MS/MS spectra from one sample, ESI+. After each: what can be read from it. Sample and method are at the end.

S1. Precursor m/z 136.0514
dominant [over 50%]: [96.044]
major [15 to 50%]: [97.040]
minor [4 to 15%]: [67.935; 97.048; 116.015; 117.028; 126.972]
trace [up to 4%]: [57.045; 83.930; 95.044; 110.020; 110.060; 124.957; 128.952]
Formula: undetermined. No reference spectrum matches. RT 7.3 min.

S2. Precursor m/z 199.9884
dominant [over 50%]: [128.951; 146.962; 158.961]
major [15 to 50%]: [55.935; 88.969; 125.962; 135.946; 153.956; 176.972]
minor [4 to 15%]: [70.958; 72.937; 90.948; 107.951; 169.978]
Likely inorganic or metal-containing ion. RT 9.0 min.

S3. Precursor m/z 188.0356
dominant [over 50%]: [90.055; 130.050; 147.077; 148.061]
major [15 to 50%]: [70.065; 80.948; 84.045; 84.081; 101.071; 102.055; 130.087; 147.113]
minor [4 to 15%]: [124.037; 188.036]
Tentatively Methionine sulfoxide, C[S+]([O-])CCC(N)C(=O)O (C5H11NO3S, [M+Na]+). The call may need more than this one scan. RT 0.5 min.
Annotated peaks: 70.065: C4H8N+; 84.045: C4H6NO+; 84.081: C5H10N+; 90.055: C3H8NO2+ loss of C2H3NaOS; 102.055: C4H8NO2+ loss of CH3NaOS; 124.037: C4H7NNaO2+ loss of CH4OS; 130.050: C5H8NO3+ loss of H3NaS; 188.036: C5H11NNaO3S+ precursor
Chance of each structure for C5H11NO3S [M+Na]+: Methionine sulfoxide, C[S+]([O-])CCC(N)C(=O)O 0.52; other 0.48

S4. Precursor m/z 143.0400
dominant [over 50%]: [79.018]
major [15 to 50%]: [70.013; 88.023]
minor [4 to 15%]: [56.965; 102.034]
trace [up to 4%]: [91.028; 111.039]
Formula: undetermined. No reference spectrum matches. RT 8.3 min.

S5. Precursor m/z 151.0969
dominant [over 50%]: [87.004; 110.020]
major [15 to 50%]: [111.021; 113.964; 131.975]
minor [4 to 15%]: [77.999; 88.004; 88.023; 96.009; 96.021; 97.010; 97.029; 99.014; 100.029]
Tentative composition C6H15O4+. Some main peaks are unassigned, so the spectrum may be mixed. RT 4.1 min.

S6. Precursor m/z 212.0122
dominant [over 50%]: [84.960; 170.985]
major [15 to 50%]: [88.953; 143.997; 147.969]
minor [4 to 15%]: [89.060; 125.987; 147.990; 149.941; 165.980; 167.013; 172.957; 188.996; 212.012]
Likely inorganic or metal-containing ion. RT 7.6 min.

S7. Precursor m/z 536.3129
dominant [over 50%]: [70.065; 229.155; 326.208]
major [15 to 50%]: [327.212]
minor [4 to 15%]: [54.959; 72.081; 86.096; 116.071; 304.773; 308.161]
Small ions: 116.071 C5H10NO2+, 86.096 C5H12N+, 72.081 C4H10N+, 70.065 C4H8N+. Possible markers: 70.065 (proline immonium). Tentative formulas, best first: C31H42N3O5+ 0.12. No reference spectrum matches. RT 5.3 min.

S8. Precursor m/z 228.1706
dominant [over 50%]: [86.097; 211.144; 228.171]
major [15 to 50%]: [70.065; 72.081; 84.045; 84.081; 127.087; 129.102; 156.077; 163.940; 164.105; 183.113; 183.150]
Tentative composition C11H22N3O2+. The call may need more than this one scan. RT 0.8 min.
Annotated peaks: 70.065: C4H8N+; 72.081: C4H10N+; 84.045: C4H6NO+; 84.081: C5H10N+; 86.097: C5H12N+; 127.087: C6H11N2O+; 129.102: C6H13N2O+ loss of C5H9NO; 156.077: C6H10N3O2+ loss of C5H12; 183.113: C9H15N2O2+ loss of C2H7N; 183.150: C10H19N2O+ loss of CH3NO; 211.144: C11H19N2O2+ loss of NH3; 228.171: C11H22N3O2+ precursor
Chance of each structure for C11H21N3O2 [M+H]+: CC(C)CC1NC(=O)C(CCCN)NC1=O (in silico) 0.07; 3-(4-aminobutyl)-6-propan-2-ylpiperazine-2,5-dione, CC(C)C1NC(=O)C(CCCCN)NC1=O (in silico) 0.03; other 0.90

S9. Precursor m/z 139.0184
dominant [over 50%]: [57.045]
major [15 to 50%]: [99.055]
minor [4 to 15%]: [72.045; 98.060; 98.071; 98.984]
Small ions: 57.045 C2H5N2+. Formula: undetermined. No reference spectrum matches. RT 6.0 min.

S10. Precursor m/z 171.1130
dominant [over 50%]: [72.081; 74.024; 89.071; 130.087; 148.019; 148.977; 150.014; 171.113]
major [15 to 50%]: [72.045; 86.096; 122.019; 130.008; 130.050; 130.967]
Composition C8H15N2O2+; not identified further. RT 1.9 min.
Annotated peaks: 72.045: C3H6NO+ loss of C5H9NO; 72.081: C4H10N+ loss of C4H5NO2; 74.024: C2H4NO2+ loss of C6H11N; 86.096: C5H12N+ loss of C3H3NO2; 89.071: C3H9N2O+ loss of C5H6O; 130.087: C6H12NO2+ loss of C2H3N; 171.113: C8H15N2O2+ precursor

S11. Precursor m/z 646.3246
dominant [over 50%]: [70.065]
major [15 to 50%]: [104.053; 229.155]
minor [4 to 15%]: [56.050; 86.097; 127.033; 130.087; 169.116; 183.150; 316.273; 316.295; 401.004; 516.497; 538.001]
Small ions: 130.087 C6H12NO2+, 86.097 C5H12N+, 70.065 C4H8N+, 56.050 C3H6N+. Possible markers: 70.065 (proline immonium). Formula: undetermined. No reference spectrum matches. RT 4.8 min.

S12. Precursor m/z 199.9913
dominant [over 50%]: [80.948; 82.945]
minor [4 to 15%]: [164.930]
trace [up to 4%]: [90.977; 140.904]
Likely inorganic or metal-containing ion. RT 0.5 min.

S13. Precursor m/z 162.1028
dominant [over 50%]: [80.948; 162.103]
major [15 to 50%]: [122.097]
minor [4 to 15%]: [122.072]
Small ions: 122.072 C6H8N3+. Formula: undetermined. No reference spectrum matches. RT 6.9 min.

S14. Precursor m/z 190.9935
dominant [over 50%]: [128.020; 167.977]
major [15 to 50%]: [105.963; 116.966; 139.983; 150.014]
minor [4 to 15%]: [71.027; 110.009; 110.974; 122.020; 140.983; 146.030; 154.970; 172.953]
Likely inorganic or metal-containing ion. RT 1.5 min.

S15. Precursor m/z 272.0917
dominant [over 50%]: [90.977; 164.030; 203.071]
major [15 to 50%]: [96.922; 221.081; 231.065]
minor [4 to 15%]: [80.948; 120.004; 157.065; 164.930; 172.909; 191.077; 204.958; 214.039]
Small ions: 157.065 C11H9O+. Formula: undetermined. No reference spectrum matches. RT 0.4 min.

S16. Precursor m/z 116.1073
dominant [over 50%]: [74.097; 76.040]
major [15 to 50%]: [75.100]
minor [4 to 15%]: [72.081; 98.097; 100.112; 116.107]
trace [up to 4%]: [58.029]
Composition C6H14NO+; not identified further. RT 6.4 min.

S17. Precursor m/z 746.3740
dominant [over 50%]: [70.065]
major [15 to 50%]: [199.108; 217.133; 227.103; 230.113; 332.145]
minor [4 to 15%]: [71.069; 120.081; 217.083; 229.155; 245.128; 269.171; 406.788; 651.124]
Small ions: 120.081 C8H10N+, 70.065 C4H8N+. Possible markers: 70.065 (proline immonium). Formula: undetermined. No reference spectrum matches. RT 3.8 min.

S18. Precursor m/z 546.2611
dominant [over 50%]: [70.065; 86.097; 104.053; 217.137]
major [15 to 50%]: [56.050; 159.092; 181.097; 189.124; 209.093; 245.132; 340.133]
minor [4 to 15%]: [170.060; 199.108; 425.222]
Tentative composition C23H40N5O8S+. RT 3.4 min.
Annotated peaks: 56.050: C3H6N+; 70.065: C4H8N+; 86.097: C5H12N+; 104.053: C4H10NS+; 159.092: C10H11N2+; 181.097: C9H13N2O2+; 189.124: C8H17N2O3+; 199.108: C9H15N2O3+; 209.093: C10H13N2O3+; 217.137: C10H21N2OS+; 245.132: C11H21N2O2S+; 340.133: C15H22N3O4S+

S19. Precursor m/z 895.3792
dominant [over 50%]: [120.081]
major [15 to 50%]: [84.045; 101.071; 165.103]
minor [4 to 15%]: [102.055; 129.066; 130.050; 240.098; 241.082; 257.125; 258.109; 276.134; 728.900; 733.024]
Likely formula C20H28N4O7 ([2M+Na]+, ion C40H56N8NaO14+). Another ion of the same compound would help confirm this. RT 1.7 min.
Annotated peaks: 84.045: C4H6NO+; 101.071: C4H9N2O+; 102.055: C4H8NO2+; 120.081: C8H10N+; 129.066: C5H9N2O2+; 130.050: C5H8NO3+; 165.103: C9H13N2O+

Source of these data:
Sample origin: Staphylococcus aureus
MS platform: Q Exactive
Preparation in this study: Culture supernatants sampled every 30 min up to 210 min; reverse phase C18 LC-MS/MS, positive electrospray, Q Exactive.
Material: culture supernatant
Method: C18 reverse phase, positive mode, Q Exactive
Medium: cation-adjusted Mueller-Hinton broth
Time: 030 min
Data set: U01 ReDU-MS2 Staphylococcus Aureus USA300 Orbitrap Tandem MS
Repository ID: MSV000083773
